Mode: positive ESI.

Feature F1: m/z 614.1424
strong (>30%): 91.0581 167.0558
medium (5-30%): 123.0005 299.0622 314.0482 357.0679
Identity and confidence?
Likely siloxane background ion. Estimated probability 0.95. Eluted at 2.3 min.

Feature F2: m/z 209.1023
strong (>30%): 149.0235 167.0555 [C5H11O6+ loss of C3H6]
medium (5-30%): 135.0806 149.0444 [C5H9O5+ loss of C3H8O] 169.0352 209.1016 [C8H17O6+ (precursor)]
weak (<5%): 107.0495
Identity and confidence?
Ion formula probably C8H17O6+. Estimated probability 0.56. The spectrum may be mixed. Eluted at 2.2 min.
Possible structures for C8H16O6 [M+H]+ (probability): propan-2-yl (2S,3R,4R)-2,3,4,5-tetrahydroxypentanoate, CC(C)OC(=O)C(O)C(O)C(O)CO: 19%; not listed: 81%

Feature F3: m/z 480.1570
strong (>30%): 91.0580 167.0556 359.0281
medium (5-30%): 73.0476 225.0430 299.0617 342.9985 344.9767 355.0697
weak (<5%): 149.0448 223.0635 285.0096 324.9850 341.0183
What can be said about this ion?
Likely siloxane background ion. Estimated probability 0.95. Eluted at 2.2 min.

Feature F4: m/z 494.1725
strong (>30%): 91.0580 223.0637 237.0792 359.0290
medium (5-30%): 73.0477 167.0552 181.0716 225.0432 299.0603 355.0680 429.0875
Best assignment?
Likely siloxane background ion. Estimated probability 0.95. Eluted at 2.2 min.

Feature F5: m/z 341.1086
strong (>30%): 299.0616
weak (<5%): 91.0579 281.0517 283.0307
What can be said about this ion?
Likely siloxane background ion. Estimated probability 0.95. Eluted at 2.2 min.

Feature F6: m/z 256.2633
strong (>30%): 256.2636 [C16H34NO+ (precursor)]
medium (5-30%): 88.0763 [C4H10NO+ loss of C12H24]
weak (<5%): 74.0608 [C3H8NO+ loss of C13H26]
Identity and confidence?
Ion formula C16H34NO+; adduct and structure open. This scan alone may not settle the call. Estimated probability 0.90. Eluted at 2.2 min.

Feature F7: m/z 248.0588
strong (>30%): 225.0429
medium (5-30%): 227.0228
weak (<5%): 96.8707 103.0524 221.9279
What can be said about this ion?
Likely siloxane background ion. Estimated probability 0.95. Eluted at 2.2 min.

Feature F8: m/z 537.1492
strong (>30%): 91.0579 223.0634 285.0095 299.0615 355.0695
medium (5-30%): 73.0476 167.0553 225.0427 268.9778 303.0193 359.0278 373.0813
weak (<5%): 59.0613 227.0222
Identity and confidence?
Likely siloxane background ion. Estimated probability 0.95. Eluted at 2.3 min.

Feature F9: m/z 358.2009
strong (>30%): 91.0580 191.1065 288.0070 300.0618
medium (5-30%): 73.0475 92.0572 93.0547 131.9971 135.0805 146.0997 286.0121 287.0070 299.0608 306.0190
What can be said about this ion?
Ion formula C21H28NO4+; adduct and structure open. Some main peaks are unassigned, so the spectrum may be mixed. The spectrum may be mixed. Eluted at 2.2 min.

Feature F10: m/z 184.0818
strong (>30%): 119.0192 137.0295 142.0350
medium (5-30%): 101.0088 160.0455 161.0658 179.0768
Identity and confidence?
Reads as magnesium adduct ion (MgC7H14NO3+). Estimated probability 0.67. Eluted at 2.3 min.

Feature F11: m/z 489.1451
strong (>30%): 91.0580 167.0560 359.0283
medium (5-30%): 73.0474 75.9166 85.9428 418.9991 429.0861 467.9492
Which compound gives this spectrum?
Likely siloxane background ion. Estimated probability 0.95. Eluted at 2.2 min.

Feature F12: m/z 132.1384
strong (>30%): 86.0971 [C5H12N+ loss of C2H6O] 132.1384 [C7H18NO+ (precursor)]
medium (5-30%): 72.0816 [C4H10N+ loss of C3H8O] 90.0920 [C4H12NO+ loss of C3H6] 114.1283 [C7H16N+ loss of H2O] 115.1360
weak (<5%): 58.0659 [C3H8N+ loss of C4H10O] 88.0763 100.1125 [C6H14N+ loss of CH4O]
Best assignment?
C7H18NO+; most likely C7H17NO as [M+H]+. No structure assigned. Likely class: Organonitrogen compounds. Estimated probability 0.79. Eluted at 2.3 min.
Possible structures for C7H17NO [M+H]+ (probability): N-methyl-N-propylpropan-1-amine oxide, CCC[N+](C)([O-])CCC (in silico): 13%; not listed: 87%

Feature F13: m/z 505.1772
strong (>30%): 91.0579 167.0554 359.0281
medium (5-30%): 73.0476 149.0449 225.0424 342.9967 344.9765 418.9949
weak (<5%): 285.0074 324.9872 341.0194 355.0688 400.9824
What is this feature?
Likely siloxane background ion. Estimated probability 0.95. Eluted at 2.3 min.

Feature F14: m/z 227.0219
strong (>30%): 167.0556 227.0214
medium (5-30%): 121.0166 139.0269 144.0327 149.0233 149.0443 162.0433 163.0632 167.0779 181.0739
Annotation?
Likely siloxane background ion. Estimated probability 0.95. Eluted at 2.2 min.

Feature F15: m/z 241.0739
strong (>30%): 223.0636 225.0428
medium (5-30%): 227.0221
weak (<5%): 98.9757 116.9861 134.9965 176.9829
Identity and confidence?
Likely siloxane background ion. Estimated probability 0.95. Eluted at 2.2 min.

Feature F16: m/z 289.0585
strong (>30%): 229.0018 [C8H6ClN2O4+ loss of C3H8O] 247.0118 [C8H8ClN2O5+ loss of C3H6]
medium (5-30%): 67.0971 229.0201
Which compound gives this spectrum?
Ion formula probably C11H14ClN2O5+. This scan alone may not settle the call. Estimated probability 0.78. Eluted at 2.2 min.

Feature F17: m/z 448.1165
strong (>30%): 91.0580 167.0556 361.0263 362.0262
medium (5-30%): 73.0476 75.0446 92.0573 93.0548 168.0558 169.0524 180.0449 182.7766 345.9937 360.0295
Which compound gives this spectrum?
Likely metal adduct ion. Estimated probability 0.54. Eluted at 2.2 min.

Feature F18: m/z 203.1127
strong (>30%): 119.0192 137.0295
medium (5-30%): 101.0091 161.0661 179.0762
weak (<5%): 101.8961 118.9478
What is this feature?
Reads as magnesium adduct ion (MgC8H19O4+). Estimated probability 0.80. Eluted at 2.2 min.

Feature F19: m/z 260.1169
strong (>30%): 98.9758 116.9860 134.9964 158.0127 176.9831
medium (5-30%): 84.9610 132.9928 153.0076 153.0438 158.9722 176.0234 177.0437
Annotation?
Reads as calcium adduct ion (CaC10H22NO4+). Estimated probability 0.93. Eluted at 2.3 min.

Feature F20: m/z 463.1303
strong (>30%): 73.0476 91.0579 [C4H11S+] 167.0554 359.0282
medium (5-30%): 149.0444 [C6H10FOS+] 225.0427 285.0106 299.0612 342.9969 344.9759
weak (<5%): 223.0636 324.9846 341.0193 355.0689
Annotation?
Ion formula probably C23H22F3N2O3S+. Likely class: Organooxygen compounds. Estimated probability 0.90. Eluted at 2.3 min.

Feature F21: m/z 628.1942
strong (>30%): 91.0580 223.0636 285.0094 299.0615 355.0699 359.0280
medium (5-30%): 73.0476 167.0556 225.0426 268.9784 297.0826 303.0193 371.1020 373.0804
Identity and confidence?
Likely siloxane background ion. Estimated probability 0.95. Eluted at 2.2 min.

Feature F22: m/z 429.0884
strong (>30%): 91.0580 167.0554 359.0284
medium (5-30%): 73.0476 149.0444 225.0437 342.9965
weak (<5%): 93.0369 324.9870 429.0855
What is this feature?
Likely siloxane background ion. Estimated probability 0.95. Eluted at 2.3 min.

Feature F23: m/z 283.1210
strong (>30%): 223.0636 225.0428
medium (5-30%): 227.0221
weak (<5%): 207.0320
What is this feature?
Likely siloxane background ion. Estimated probability 0.95. Eluted at 2.2 min.

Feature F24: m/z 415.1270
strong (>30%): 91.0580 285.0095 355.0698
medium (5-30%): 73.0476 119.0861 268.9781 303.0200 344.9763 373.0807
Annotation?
Likely siloxane background ion. Estimated probability 0.95. Eluted at 2.3 min.

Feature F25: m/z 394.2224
strong (>30%): 135.0803 [C9H11O+] 209.1172 [C12H17O3+ loss of C9H15NO3]
medium (5-30%): 75.0344 187.9218 258.0229 308.8829
What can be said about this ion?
[M+NH4]+ of C21H28O6, probably Bisphenol A bis(2,3-dihydroxypropyl) ether, CC(C)(c1ccc(OCC(O)CO)cc1)c1ccc(OCC(O)CO)cc1. Likely class: Benzene and substituted derivatives. Estimated probability 0.85. Eluted at 2.2 min.
Possible structures for C21H28O6 [M+NH4]+ (probability): Bisphenol A bis(2,3-dihydroxypropyl) ether, CC(C)(c1ccc(OCC(O)CO)cc1)c1ccc(OCC(O)CO)cc1: 85%; not listed: 15%

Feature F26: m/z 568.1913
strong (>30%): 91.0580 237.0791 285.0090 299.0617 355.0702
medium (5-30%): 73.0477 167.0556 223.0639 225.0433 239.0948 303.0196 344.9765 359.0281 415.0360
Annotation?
Likely siloxane background ion. Estimated probability 0.95. Eluted at 2.2 min.

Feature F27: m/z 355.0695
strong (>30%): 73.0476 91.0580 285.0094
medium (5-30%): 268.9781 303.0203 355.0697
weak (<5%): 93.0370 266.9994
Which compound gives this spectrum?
Likely siloxane background ion. Estimated probability 0.95. Eluted at 2.2 min.

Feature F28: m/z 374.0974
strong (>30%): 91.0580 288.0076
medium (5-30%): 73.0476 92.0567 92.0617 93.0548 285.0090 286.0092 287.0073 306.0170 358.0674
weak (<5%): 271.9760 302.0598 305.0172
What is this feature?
Formula candidates: C15H18F2N3O4S+ 0.72. The first would be C15H17F2N3O4S as [M+H]+. If C15H18F2N3O4S+: assigned ions: 358.0674 C14H14F2N3O4S+, 302.0598 C11H13FN3O4S+, 286.0092 C10H6F2N3O3S+, 93.0548 C3H9O3+, 91.0580 C4H11S+. Eluted at 2.3 min.

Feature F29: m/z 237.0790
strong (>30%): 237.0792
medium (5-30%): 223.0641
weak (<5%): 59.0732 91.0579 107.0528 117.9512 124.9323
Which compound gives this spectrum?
Likely siloxane background ion. Estimated probability 0.95. Eluted at 2.2 min.

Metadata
Source: Homo sapiens
MS platform: Thermo Scientific Q Exactive Orbitrap
Sample metadata: material: cerebrospinal fluid; time: run-in start (before transplantation); method: lipidomics positive mode; clinical group: secondary progressive multiple sclerosis; treatment: intracerebroventricular transplantation of allogeneic neural stem cells; time group: START
Data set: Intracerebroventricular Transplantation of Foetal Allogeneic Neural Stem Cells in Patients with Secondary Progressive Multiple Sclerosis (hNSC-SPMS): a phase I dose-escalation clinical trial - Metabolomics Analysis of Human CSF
